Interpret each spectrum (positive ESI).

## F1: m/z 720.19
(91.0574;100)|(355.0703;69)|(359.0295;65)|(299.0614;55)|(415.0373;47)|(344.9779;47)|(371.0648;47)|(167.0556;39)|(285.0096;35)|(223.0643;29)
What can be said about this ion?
Reads as siloxane background ion. Estimated probability 0.95. tR 11.1 min.

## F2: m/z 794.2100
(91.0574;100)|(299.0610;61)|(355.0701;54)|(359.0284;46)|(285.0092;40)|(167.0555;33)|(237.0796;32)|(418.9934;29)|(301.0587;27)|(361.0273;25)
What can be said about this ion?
Reads as siloxane background ion. Estimated probability 0.95. tR 11.4 min.

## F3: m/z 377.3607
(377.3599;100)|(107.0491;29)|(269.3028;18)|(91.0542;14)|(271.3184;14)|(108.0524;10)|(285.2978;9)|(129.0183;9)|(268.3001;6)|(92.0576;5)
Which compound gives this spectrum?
Fragments with one fitting formula: 107.0491 C7H7O+, 91.0542 C7H7+. tR 10.4 min.

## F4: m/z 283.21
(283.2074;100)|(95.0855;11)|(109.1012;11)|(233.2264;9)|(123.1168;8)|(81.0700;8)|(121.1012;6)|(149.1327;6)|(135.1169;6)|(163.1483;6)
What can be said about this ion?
Fragments with one fitting formula: 163.1483 C12H19+, 149.1327 C11H17+, 135.1169 C10H15+, 123.1168 C9H15+, 121.1012 C9H13+, 109.1012 C8H13+, 95.0855 C7H11+, 81.0700 C6H9+. tR 10.6 min.

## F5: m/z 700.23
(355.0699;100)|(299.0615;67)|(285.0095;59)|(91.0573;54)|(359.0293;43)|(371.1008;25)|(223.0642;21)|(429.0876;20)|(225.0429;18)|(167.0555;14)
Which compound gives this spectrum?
Reads as siloxane background ion. Estimated probability 0.95. tR 11.4 min.

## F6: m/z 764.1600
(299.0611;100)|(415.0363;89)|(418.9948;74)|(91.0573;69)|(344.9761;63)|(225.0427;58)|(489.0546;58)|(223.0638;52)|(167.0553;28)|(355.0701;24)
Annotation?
Reads as siloxane background ion. Estimated probability 0.95. tR 11.3 min.

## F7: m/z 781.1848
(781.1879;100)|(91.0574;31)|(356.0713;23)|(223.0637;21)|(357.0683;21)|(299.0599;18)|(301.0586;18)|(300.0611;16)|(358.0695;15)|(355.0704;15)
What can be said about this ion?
No confident match or formula. tR 11.5 min.

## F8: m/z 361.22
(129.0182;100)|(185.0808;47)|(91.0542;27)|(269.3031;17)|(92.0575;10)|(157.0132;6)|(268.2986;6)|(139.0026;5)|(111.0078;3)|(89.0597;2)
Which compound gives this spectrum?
Fragments with one fitting formula: 91.0542 C7H7+. tR 11.6 min.

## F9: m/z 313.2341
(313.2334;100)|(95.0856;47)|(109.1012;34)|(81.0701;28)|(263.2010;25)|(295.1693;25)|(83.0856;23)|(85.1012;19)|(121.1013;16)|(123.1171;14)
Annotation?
Fragments with one fitting formula: 109.1012 C8H13+, 95.0856 C7H11+, 85.1012 C6H13+, 83.0856 C6H11+, 81.0701 C6H9+. tR 10.4 min.

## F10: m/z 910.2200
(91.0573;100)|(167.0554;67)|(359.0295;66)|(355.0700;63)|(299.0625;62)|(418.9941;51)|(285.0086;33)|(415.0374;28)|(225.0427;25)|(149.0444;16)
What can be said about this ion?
Reads as siloxane background ion. Estimated probability 0.95. tR 11.4 min.

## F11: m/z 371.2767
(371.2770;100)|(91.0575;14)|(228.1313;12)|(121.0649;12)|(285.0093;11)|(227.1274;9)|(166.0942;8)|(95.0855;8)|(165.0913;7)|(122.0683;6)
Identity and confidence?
Fragments with one fitting formula: 121.0649 C8H9O+, 95.0855 C7H11+. tR 10.7 min.

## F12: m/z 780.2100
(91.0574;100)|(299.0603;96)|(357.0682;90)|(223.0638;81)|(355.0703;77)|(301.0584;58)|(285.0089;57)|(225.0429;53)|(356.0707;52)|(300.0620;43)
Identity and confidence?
Reads as siloxane background ion. Estimated probability 0.95. tR 11.5 min.

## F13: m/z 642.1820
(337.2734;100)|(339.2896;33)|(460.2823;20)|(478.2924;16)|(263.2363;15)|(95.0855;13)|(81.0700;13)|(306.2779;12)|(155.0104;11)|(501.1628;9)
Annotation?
Fragments with one fitting formula: 95.0855 C7H11+, 81.0700 C6H9+. tR 10.5 min.

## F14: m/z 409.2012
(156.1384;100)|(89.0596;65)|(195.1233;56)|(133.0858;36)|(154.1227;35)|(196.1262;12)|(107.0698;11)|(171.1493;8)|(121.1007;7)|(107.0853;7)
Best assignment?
Fragments with one fitting formula: 171.1493 C9H19N2O+, 156.1384 C9H18NO+, 154.1227 C9H16NO+, 133.0858 C6H13O3+, 121.1007 C9H13+, 107.0853 C8H11+, 107.0698 C4H11O3+, 89.0596 C4H9O2+. tR 11.2 min.

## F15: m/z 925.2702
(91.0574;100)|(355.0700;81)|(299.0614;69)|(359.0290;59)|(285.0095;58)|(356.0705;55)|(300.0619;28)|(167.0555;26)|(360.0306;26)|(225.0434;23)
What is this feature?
Reads as siloxane background ion. Estimated probability 0.95. tR 11.2 min.

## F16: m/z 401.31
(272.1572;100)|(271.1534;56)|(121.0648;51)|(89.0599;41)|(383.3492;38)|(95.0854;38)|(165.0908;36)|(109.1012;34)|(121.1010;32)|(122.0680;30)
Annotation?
Fragments with one fitting formula: 121.1010 C9H13+, 121.0648 C8H9O+, 109.1012 C8H13+, 95.0854 C7H11+, 89.0599 C4H9O2+. tR 10.4 min.

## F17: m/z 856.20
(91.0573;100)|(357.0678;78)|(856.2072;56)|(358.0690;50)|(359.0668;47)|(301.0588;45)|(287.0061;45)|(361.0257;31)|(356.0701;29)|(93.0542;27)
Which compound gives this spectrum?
Fragments with one fitting formula: 93.0542 C3H9O3+. tR 11.3 min.

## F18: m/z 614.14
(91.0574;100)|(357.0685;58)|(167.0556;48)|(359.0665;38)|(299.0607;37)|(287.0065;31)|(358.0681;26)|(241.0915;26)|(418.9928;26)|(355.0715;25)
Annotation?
No confident match or formula. tR 11.2 min.

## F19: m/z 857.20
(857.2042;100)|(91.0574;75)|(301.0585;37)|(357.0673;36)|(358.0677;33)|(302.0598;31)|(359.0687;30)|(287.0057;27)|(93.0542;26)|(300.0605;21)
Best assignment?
Fragments with one fitting formula: 93.0542 C3H9O3+. tR 11.3 min.

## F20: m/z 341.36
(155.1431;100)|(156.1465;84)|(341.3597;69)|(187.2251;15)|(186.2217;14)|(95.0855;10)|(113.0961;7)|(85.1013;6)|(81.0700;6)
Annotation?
Fragments with one fitting formula: 113.0961 C7H13O+, 95.0855 C7H11+, 85.1013 C6H13+, 81.0700 C6H9+. tR 10.0 min.

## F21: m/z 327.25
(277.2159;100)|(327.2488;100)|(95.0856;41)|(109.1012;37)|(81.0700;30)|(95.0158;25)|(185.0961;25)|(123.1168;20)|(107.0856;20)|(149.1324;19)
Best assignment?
Fragments with one fitting formula: 123.1168 C9H15+, 109.1012 C8H13+, 107.0856 C8H11+, 95.0856 C7H11+, 81.0700 C6H9+. tR 10.7 min.

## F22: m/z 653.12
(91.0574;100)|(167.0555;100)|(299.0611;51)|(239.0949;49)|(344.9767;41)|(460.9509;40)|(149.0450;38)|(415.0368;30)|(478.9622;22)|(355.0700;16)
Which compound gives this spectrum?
Reads as siloxane background ion. Estimated probability 0.95. tR 11.6 min.

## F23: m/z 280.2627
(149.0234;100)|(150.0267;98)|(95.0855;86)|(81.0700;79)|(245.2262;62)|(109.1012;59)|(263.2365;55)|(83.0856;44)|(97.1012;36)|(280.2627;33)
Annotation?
Fragments with one fitting formula: 109.1012 C8H13+, 97.1012 C7H13+, 95.0855 C7H11+, 83.0856 C6H11+, 81.0700 C6H9+. tR 10.6 min.

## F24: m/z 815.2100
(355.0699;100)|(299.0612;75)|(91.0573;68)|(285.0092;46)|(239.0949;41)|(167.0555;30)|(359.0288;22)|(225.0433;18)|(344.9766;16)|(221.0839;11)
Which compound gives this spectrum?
Reads as siloxane background ion. Estimated probability 0.95. tR 11.3 min.

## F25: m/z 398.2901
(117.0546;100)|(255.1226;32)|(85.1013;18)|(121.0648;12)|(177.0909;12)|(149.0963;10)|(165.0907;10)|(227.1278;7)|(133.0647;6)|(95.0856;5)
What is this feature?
Fragments with one fitting formula: 149.0963 C10H13O+, 121.0648 C8H9O+, 117.0546 C5H9O3+, 95.0856 C7H11+, 85.1013 C6H13+. tR 11.0 min.

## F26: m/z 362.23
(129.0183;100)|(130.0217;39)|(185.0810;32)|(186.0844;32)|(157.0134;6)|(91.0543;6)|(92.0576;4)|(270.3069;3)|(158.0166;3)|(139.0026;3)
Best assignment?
Fragments with one fitting formula: 157.0134 C6H5O5+, 91.0543 C7H7+. tR 10.8 min.

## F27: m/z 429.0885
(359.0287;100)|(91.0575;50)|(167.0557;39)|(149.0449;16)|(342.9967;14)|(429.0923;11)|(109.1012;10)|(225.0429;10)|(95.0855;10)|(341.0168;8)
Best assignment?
Reads as siloxane background ion. Estimated probability 0.95. tR 10.4 min.

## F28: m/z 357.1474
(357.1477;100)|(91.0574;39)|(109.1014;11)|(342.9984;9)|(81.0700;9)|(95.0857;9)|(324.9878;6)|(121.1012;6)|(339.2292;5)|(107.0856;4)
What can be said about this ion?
Fragments with one fitting formula: 121.1012 C9H13+, 109.1014 C8H13+, 107.0856 C8H11+, 95.0857 C7H11+, 81.0700 C6H9+. tR 10.8 min.

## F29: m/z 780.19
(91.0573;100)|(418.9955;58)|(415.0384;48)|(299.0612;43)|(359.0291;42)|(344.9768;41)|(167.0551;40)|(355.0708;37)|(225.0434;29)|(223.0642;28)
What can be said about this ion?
Reads as siloxane background ion. Estimated probability 0.95. tR 11.1 min.

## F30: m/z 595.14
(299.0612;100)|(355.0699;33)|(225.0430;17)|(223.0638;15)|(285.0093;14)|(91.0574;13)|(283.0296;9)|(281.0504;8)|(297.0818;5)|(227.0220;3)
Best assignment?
Reads as siloxane background ion. Estimated probability 0.95. tR 11.0 min.

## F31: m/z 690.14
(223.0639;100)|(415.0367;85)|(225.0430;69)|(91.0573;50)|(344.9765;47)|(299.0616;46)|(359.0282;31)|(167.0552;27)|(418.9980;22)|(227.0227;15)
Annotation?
Reads as siloxane background ion. Estimated probability 0.95. tR 11.1 min.

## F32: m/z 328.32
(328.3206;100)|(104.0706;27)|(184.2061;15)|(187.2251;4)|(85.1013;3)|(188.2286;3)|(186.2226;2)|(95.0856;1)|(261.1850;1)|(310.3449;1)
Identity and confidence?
Fragments with one fitting formula: 104.0706 C4H10NO2+, 85.1013 C6H13+. tR 10.4 min.

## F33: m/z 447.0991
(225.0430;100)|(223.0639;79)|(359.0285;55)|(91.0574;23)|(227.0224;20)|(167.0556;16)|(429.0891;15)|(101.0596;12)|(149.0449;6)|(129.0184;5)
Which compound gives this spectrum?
Reads as siloxane background ion. Estimated probability 0.95. tR 10.4 min.

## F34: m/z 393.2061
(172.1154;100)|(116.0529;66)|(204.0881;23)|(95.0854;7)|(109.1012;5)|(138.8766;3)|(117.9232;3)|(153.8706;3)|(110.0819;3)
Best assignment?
Fragments with one fitting formula: 95.0854 C7H11+. tR 11.4 min.

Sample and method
Source given for the study: environmental samples
Mass spectrometer: Q Exactive
Preparation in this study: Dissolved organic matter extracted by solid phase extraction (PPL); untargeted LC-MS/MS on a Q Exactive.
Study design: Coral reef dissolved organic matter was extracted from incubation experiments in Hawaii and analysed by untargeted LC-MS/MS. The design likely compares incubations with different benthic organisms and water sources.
Sample metadata: extract: solid phase extraction PPL; material: coral reef dissolved organic matter (PPL extract); setting: coral reef incubation experiment
Project: Coral reef DOM - REACTOME Hawaii 2017
MassIVE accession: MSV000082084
